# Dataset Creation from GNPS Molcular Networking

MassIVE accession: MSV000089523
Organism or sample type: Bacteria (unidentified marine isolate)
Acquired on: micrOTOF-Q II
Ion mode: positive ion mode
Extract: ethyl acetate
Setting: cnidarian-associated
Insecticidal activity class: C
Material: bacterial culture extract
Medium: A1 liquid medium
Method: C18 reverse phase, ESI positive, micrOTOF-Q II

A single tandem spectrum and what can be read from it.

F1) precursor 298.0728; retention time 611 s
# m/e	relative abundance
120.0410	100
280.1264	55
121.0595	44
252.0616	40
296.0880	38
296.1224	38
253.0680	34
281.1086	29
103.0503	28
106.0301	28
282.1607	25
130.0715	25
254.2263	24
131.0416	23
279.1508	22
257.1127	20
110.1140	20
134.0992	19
No confident formula. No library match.
